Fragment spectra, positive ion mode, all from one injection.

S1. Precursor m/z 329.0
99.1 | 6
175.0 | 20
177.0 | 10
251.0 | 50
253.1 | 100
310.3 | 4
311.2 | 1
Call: Reads as inorganic or metal-containing ion. A better scan would help confirm this. Estimated probability 0.78. RT 36.4 min. Energy setting: 35.

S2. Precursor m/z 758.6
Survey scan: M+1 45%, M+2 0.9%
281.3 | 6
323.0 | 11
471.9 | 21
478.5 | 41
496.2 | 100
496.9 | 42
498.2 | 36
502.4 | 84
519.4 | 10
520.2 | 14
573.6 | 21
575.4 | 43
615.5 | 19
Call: Tentative composition C42H81NO8P+. A better scan would help confirm this. RT 36.4 min. Energy setting: 35.

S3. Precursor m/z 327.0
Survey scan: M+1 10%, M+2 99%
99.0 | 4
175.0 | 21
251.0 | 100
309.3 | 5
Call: Reads as inorganic or metal-containing ion. A better scan would help confirm this. Estimated probability 0.78. RT 36.5 min. Energy setting: 35.

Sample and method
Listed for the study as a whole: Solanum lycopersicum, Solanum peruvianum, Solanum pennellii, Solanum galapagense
MS platform: LTQ-FT (Thermo Fisher Scientific)
Run details: tissue: fruit; cultivar: LA3858; organism: Solanum peruvianum
Study: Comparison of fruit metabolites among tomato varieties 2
